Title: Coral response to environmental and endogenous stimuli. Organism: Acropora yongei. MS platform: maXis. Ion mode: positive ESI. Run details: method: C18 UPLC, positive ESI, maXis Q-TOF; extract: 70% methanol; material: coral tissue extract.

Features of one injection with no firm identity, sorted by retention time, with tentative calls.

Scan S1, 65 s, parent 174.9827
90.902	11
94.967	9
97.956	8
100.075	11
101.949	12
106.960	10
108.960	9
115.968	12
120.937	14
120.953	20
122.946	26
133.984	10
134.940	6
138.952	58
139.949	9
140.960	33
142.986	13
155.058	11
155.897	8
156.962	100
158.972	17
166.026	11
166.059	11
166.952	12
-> Likely inorganic or metal-containing ion. This scan alone may not settle the call. Confidence 0.72.

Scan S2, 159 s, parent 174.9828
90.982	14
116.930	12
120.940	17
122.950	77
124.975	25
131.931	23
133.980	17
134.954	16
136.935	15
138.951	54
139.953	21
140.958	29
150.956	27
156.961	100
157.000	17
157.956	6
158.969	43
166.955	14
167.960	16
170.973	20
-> Likely inorganic or metal-containing ion. Confidence 0.80.

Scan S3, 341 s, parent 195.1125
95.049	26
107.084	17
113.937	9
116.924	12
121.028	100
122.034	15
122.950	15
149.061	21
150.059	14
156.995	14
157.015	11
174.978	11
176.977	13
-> Tentative composition C10H15N2O2+. Confidence 0.55.
Peak formulas, by exact mass: 95.049: C6H7O+; 107.084: C8H11+ (loss of C2H4N2O2); 121.028: C7H5O2+ (loss of C3H10N2); 149.061: C9H9O2+ (loss of CH6N2)

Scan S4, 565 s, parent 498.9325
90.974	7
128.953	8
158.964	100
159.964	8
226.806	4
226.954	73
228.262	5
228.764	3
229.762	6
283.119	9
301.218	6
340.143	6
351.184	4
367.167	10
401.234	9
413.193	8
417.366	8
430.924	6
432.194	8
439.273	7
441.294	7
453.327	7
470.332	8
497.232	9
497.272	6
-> Likely inorganic or metal-containing ion. This scan alone may not settle the call. Confidence 0.63.

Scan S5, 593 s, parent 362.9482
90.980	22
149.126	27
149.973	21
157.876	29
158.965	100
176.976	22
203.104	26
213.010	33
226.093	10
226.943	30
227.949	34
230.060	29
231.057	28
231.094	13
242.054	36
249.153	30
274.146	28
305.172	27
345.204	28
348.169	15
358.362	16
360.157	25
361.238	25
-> Likely inorganic or metal-containing ion. This scan alone may not settle the call. Confidence 0.73.

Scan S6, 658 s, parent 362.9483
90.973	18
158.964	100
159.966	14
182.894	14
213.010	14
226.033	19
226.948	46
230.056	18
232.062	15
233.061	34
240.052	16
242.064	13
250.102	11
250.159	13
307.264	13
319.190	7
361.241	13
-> Likely inorganic or metal-containing ion. This scan alone may not settle the call. Confidence 0.77.

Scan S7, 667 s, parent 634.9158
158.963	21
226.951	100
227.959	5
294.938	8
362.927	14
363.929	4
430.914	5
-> Likely inorganic or metal-containing ion. Confidence 0.80.

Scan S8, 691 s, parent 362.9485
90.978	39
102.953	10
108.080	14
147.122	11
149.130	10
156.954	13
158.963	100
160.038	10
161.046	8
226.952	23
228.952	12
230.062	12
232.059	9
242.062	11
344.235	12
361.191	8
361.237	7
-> Likely inorganic or metal-containing ion. Confidence 0.80.

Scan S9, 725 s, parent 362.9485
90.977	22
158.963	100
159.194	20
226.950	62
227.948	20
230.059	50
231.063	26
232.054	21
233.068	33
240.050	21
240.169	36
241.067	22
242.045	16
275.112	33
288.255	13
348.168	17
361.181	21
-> Likely inorganic or metal-containing ion. This scan alone may not settle the call. Confidence 0.78.

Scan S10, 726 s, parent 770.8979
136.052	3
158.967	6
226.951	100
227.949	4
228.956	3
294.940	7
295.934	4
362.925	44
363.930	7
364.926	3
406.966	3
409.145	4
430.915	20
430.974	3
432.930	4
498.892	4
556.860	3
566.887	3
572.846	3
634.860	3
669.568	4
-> Probably not a sample metabolite as such: salt cluster ion, C12H22O20P2Na8K+. Confidence 0.59.

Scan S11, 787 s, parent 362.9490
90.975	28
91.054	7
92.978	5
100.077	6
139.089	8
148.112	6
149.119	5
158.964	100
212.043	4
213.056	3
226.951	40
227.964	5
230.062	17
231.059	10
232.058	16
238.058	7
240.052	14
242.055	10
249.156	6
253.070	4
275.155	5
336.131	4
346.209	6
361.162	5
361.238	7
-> Likely inorganic or metal-containing ion. Confidence 0.80.

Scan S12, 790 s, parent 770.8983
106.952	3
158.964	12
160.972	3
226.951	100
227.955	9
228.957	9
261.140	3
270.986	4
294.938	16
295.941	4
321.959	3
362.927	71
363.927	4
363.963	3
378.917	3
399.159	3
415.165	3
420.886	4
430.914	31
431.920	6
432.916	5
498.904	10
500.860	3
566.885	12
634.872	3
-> Probably not a sample metabolite as such: salt cluster ion, C12H22O20P2Na8K+. Confidence 0.59.
